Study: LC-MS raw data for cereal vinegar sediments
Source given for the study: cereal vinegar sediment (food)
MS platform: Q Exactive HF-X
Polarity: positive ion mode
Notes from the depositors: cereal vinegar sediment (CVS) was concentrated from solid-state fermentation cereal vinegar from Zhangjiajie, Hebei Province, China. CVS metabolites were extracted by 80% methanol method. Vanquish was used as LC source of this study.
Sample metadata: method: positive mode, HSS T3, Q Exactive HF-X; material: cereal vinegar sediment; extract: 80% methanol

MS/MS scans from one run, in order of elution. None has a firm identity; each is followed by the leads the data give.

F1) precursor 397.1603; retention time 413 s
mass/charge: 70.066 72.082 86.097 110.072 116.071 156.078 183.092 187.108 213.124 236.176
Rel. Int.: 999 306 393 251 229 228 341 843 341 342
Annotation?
By mass alone: 156.078 C6H10N3O2+, 116.071 C5H10NO2+, 110.072 C5H8N3+, 86.097 C5H12N+, 72.082 C4H10N+, 70.066 C4H8N+. Commonly read as 110.072 (histidine immonium), 86.097 (leucine or isoleucine immonium), 70.066 (proline immonium), though other structures fit.

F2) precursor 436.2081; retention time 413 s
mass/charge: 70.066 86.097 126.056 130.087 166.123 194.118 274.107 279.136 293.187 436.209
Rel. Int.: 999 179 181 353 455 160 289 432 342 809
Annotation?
Likely formula C21H29N3O7 ([M+H]+, ion C21H30N3O7+).
Peak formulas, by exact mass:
  436.209 C21H30N3O7+ (precursor)
  293.187 C16H25N2O3+
  279.136 C14H19N2O4+
  274.107 C12H18O7+•
  194.118 C11H16NO2+
  166.123 C10H16NO+
  130.087 C6H12NO2+
  126.056 C6H8NO2+
  86.097 C5H12N+
  70.066 C4H8N+

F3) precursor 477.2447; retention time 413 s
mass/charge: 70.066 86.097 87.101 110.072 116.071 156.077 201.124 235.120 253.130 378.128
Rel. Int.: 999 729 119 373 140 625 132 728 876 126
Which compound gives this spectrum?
Likely formula C22H32N6O6 ([M+H]+, ion C22H33N6O6+). Likely class: Polypeptides.
Peak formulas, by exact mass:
  253.130 C11H17N4O3+
  235.120 C11H15N4O2+
  201.124 C9H17N2O3+
  156.077 C6H10N3O2+
  116.071 C5H10NO2+
  110.072 C5H8N3+
  86.097 C5H12N+
  70.066 C4H8N+

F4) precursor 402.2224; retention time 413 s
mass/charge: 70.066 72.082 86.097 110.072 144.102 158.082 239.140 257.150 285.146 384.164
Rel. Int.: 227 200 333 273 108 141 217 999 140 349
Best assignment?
By mass alone: 158.082 C7H12NO3+, 144.102 C7H14NO2+, 110.072 C5H8N3+, 86.097 C5H12N+, 72.082 C4H10N+, 70.066 C4H8N+. Commonly read as 110.072 (histidine immonium), 86.097 (leucine or isoleucine immonium), 70.066 (proline immonium), though other structures fit.

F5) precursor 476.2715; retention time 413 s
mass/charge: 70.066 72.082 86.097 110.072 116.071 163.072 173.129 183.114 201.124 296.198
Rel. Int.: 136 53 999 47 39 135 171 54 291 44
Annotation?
By mass alone: 173.129 C8H17N2O2+, 86.097 C5H12N+, 72.082 C4H10N+, 70.066 C4H8N+. Commonly read as 86.097 (leucine or isoleucine immonium), though other structures fit. Candidate ion formulas, none certain: C20H38N5O8+ 0.13.

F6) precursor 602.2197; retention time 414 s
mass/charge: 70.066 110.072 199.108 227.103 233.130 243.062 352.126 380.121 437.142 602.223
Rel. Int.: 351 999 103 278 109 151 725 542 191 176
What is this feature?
By mass alone: 110.072 C5H8N3+, 70.066 C4H8N+. Commonly read as 110.072 (histidine immonium), 70.066 (proline immonium), though other structures fit. Candidate ion formulas, none certain: C25H36N3O14+ 0.09.

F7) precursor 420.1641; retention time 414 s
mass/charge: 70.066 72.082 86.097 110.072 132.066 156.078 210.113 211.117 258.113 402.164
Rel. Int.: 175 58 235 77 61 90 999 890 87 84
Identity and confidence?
By mass alone: 156.078 C6H10N3O2+, 132.066 C5H10NO3+, 110.072 C5H8N3+, 86.097 C5H12N+, 70.066 C4H8N+. Commonly read as 86.097 (leucine or isoleucine immonium), 70.066 (proline immonium), though other structures fit.

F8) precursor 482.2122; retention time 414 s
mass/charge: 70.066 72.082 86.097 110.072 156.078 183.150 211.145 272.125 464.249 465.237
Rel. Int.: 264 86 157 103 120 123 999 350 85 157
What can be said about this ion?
By mass alone: 156.078 C6H10N3O2+, 110.072 C5H8N3+, 86.097 C5H12N+, 72.082 C4H10N+, 70.066 C4H8N+. Commonly read as 86.097 (leucine or isoleucine immonium), 70.066 (proline immonium), though other structures fit.

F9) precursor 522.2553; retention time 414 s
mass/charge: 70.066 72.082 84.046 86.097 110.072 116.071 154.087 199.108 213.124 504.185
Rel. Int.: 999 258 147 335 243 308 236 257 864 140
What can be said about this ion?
By mass alone: 154.087 C8H12NO2+, 116.071 C5H10NO2+, 110.072 C5H8N3+, 86.097 C5H12N+, 72.082 C4H10N+, 70.066 C4H8N+. Commonly read as 110.072 (histidine immonium), 86.097 (leucine or isoleucine immonium), 70.066 (proline immonium), though other structures fit.

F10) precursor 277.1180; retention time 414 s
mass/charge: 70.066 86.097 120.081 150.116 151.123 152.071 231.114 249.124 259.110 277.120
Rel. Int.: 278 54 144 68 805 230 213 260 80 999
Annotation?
Composition C14H17N2O4+; not identified further.
Peak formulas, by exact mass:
  277.120 C14H17N2O4+ (precursor)
  249.124 C13H17N2O3+
  231.114 C13H15N2O2+
  152.071 C8H10NO2+
  120.081 C8H10N+
  86.097 C5H12N+
  70.066 C4H8N+

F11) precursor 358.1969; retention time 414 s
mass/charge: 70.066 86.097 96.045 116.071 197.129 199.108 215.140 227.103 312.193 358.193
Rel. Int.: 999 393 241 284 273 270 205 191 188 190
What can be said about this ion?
[M+H]+ of C16H27N3O6; a weak lead is Ile-Glu-Pro, CCC(C)C(N)C(=O)NC(CCC(=O)O)C(=O)N1CCCC1C(=O)O or something close to it.
Possible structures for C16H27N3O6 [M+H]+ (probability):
  Glu-Leu-Pro, CC(C)CC(NC(=O)C(N)CCC(=O)O)C(=O)N1CCCC1C(=O)O, p=9%
  Ile-Glu-Pro, CCC(C)C(N)C(=O)NC(CCC(=O)O)C(=O)N1CCCC1C(=O)O, p=5%
  Leu-Glu-Pro, CC(C)CC(N)C(=O)NC(CCC(=O)O)C(=O)N1CCCC1C(=O)O, p=4%
  Glu-Ile-Pro, CCC(C)C(NC(=O)C(N)CCC(=O)O)C(=O)N1CCCC1C(=O)O, p=3%
  other, p=79%
Peak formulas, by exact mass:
  312.193 C15H26N3O4+
  227.103 C10H15N2O4+
  215.140 C10H19N2O3+
  199.108 C9H15N2O3+
  197.129 C10H17N2O2+
  116.071 C5H10NO2+
  96.045 C5H6NO+
  86.097 C5H12N+
  70.066 C4H8N+

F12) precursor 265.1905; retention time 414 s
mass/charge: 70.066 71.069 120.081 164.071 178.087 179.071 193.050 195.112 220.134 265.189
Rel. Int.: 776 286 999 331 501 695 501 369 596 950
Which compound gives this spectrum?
Losses from the precursor: C2H7N to 220.134. By mass alone: 120.081 C8H10N+, 70.066 C4H8N+. Commonly read as 120.081 (phenylalanine immonium), 70.066 (proline immonium), though other structures fit.

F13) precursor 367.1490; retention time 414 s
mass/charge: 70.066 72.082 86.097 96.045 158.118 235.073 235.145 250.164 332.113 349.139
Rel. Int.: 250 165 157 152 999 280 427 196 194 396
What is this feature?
Ion formula probably C17H23N2O7+. This ion alone may not settle the call.
Peak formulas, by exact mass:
  332.113 C17H18NO6+
  235.145 C13H19N2O2+
  235.073 C11H11N2O4+
  158.118 C8H16NO2+
  96.045 C5H6NO+
  86.097 C5H12N+
  72.082 C4H10N+
  70.066 C4H8N+

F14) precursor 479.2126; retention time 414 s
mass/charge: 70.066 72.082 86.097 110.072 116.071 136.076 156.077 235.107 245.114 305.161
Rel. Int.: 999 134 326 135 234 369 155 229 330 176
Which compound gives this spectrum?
Ion formula probably C22H31N4O8+.
Peak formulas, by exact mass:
  305.161 C14H25O7+
  245.114 C10H17N2O5+
  156.077 C6H10N3O2+
  136.076 C8H10NO+
  116.071 C5H10NO2+
  110.072 C5H8N3+
  86.097 C5H12N+
  72.082 C4H10N+
  70.066 C4H8N+

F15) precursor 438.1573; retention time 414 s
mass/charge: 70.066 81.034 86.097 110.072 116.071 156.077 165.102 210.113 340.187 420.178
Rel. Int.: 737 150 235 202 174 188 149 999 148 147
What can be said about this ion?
By mass alone: 156.077 C6H10N3O2+, 116.071 C5H10NO2+, 110.072 C5H8N3+, 86.097 C5H12N+, 81.034 C5H5O+, 70.066 C4H8N+. Commonly read as 110.072 (histidine immonium), 86.097 (leucine or isoleucine immonium), 70.066 (proline immonium), though other structures fit.

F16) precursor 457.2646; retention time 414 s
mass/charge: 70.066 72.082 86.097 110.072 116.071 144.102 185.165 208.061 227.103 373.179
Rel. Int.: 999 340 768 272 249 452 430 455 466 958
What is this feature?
Ion formula probably C21H37N4O7+. The call may need more than this one scan.
Peak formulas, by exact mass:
  227.103 C10H15N2O4+
  208.061 C10H10NO4+
  185.165 C10H21N2O+
  144.102 C7H14NO2+
  116.071 C5H10NO2+
  110.072 C5H8N3+
  86.097 C5H12N+
  72.082 C4H10N+
  70.066 C4H8N+

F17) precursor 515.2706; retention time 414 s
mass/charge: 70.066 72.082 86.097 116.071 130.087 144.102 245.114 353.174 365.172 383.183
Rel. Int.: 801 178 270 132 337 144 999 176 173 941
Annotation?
By mass alone: 144.102 C7H14NO2+, 130.087 C6H12NO2+, 116.071 C5H10NO2+, 86.097 C5H12N+, 72.082 C4H10N+, 70.066 C4H8N+. Commonly read as 86.097 (leucine or isoleucine immonium), 70.066 (proline immonium), though other structures fit. Candidate ion formulas, none certain: C23H39N4O9+ 0.19.

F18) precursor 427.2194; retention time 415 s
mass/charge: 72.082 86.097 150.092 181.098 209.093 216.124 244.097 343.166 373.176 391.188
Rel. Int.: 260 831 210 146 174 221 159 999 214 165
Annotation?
By mass alone: 150.092 C9H12NO+, 86.097 C5H12N+, 72.082 C4H10N+. Commonly read as 86.097 (leucine or isoleucine immonium), though other structures fit.

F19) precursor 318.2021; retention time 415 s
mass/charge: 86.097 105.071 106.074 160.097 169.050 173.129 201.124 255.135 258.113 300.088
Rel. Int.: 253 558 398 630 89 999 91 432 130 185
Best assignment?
Likely formula C14H27N3O5 ([M+H]+, ion C14H28N3O5+). A better scan would help confirm this.
Peak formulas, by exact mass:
  255.135 C12H19N2O4+
  201.124 C9H17N2O3+
  173.129 C8H17N2O2+
  169.050 C8H9O4+
  160.097 C7H14NO3+
  105.071 C8H9+
  86.097 C5H12N+

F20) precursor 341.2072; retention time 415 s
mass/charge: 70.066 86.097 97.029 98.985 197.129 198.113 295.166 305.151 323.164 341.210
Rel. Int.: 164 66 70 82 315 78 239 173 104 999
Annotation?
Losses from the precursor: C2H6O to 295.166. By mass alone: 97.029 C5H5O2+, 86.097 C5H12N+, 70.066 C4H8N+. Commonly read as 86.097 (leucine or isoleucine immonium), 70.066 (proline immonium), though other structures fit.

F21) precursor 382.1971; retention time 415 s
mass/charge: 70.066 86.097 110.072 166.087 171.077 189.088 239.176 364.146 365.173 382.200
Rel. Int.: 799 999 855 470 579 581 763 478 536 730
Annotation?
Ion formula probably C18H28N3O6+.
Peak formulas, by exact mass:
  382.200 C18H28N3O6+ (precursor)
  365.173 C18H25N2O6+
  239.176 C13H23N2O2+
  189.088 C7H13N2O4+
  171.077 C7H11N2O3+
  166.087 C9H12NO2+
  110.072 C5H8N3+
  86.097 C5H12N+
  70.066 C4H8N+

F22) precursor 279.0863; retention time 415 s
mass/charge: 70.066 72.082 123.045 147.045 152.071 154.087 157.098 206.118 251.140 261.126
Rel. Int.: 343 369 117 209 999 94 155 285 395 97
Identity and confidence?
Losses from the precursor: C5H8O4 to 147.045. By mass alone: 157.098 C7H13N2O2+, 123.045 C7H7O2+, 72.082 C4H10N+, 70.066 C4H8N+. Commonly read as 70.066 (proline immonium), though other structures fit.

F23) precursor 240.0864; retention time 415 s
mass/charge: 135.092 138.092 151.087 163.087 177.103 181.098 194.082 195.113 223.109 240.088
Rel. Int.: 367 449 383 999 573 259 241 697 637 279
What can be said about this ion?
Ion formula probably C11H14NO5+. This ion alone may not settle the call. Some main peaks are unassigned, so the spectrum may be mixed.

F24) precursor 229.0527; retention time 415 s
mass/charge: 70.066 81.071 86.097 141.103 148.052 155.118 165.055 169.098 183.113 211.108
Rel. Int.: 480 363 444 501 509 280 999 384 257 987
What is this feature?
By mass alone: 81.071 C6H9+.

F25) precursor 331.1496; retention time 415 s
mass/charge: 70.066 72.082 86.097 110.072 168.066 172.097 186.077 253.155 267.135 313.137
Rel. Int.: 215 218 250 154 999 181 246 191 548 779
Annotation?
Likely formula C14H22N2O7 ([M+H]+, ion C14H23N2O7+).
Peak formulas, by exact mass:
  267.135 C13H19N2O4+
  253.155 C13H21N2O3+
  186.077 C8H12NO4+
  172.097 C8H14NO3+
  168.066 C8H10NO3+
  86.097 C5H12N+
  72.082 C4H10N+
  70.066 C4H8N+

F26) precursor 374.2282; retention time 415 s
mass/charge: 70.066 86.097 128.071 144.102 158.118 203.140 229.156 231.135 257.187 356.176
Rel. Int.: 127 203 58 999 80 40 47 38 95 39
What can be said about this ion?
Ion formula probably C17H32N3O6+.
Peak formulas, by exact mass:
  257.187 C13H25N2O3+
  229.156 C11H21N2O3+
  203.140 C9H19N2O3+
  158.118 C8H16NO2+
  144.102 C7H14NO2+
  128.071 C6H10NO2+
  86.097 C5H12N+
  70.066 C4H8N+

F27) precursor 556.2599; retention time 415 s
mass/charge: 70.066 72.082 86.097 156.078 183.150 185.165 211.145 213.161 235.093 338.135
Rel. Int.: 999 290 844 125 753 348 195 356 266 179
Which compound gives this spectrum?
Likely formula C24H37N5O10 ([M+H]+, ion C24H38N5O10+).
Peak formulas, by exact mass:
  235.093 C8H15N2O6+
  213.161 C11H21N2O2+
  211.145 C11H19N2O2+
  185.165 C10H21N2O+
  183.150 C10H19N2O+
  156.078 C6H10N3O2+
  86.097 C5H12N+
  72.082 C4H10N+
  70.066 C4H8N+

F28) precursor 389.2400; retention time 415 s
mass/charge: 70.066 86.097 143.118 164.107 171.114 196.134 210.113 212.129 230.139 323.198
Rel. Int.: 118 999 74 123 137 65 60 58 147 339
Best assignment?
By mass alone: 171.114 C8H15N2O2+, 164.107 C10H14NO+, 143.118 C7H15N2O+, 86.097 C5H12N+, 70.066 C4H8N+. Commonly read as 86.097 (leucine or isoleucine immonium), though other structures fit.

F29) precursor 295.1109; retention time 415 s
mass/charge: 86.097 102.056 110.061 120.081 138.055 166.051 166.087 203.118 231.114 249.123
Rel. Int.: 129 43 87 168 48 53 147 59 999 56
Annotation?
Ion formula probably C14H19N2O3S+.
Peak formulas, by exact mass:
  231.114 C13H15N2O2+
  203.118 C12H15N2O+
  166.087 C9H12NO2+
  166.051 C8H8NO3+
  138.055 C7H8NO2+
  120.081 C8H10N+
  110.061 C6H8NO+
  102.056 C4H8NO2+
  86.097 C5H12N+

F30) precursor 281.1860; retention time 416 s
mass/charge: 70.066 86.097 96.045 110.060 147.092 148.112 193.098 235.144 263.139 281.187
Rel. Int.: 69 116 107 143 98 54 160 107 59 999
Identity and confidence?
Losses from the precursor: C2H6O to 235.144. Candidate ion formulas, none certain: C15H25N2O3+ 0.67. The first would be C15H24N2O3 as [M+H]+. Under C15H25N2O3+: peaks explained: 235.144 C13H19N2O2+, 193.098 C10H13N2O2+, 148.112 C10H14N+, 147.092 C9H11N2+, 110.060 C6H8NO+, 96.045 C5H6NO+, 86.097 C5H12N+, 70.066 C4H8N+.

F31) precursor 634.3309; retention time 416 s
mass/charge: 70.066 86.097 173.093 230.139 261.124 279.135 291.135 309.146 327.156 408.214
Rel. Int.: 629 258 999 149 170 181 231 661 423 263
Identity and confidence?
By mass alone: 173.093 C7H13N2O3+, 86.097 C5H12N+, 70.066 C4H8N+. Commonly read as 86.097 (leucine or isoleucine immonium), 70.066 (proline immonium), though other structures fit.

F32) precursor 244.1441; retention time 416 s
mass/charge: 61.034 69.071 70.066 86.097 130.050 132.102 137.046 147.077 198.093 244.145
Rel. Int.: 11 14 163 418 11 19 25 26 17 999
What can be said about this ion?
Candidate ion formulas, none certain: C14H18N3O+ 0.55. The first would be C14H17N3O as [M+H]+. Under C14H18N3O+: fragment formulas: 86.097 C5H12N+, 70.066 C4H8N+.

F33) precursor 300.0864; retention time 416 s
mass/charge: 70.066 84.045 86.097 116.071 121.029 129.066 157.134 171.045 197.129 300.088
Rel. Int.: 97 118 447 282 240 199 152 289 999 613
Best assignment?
Losses from the precursor: C5H7NO3 to 171.045. By mass alone: 129.066 C5H9N2O2+, 116.071 C5H10NO2+, 86.097 C5H12N+, 84.045 C4H6NO+, 70.066 C4H8N+. Commonly read as 86.097 (leucine or isoleucine immonium), though other structures fit.

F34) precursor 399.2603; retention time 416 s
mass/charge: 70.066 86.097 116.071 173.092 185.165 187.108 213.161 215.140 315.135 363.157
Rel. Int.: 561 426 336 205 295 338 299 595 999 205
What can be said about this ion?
Ion formula probably C19H35N4O5+.
Peak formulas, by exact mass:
  215.140 C10H19N2O3+
  213.161 C11H21N2O2+
  187.108 C8H15N2O3+
  185.165 C10H21N2O+
  173.092 C7H13N2O3+
  116.071 C5H10NO2+
  86.097 C5H12N+
  70.066 C4H8N+
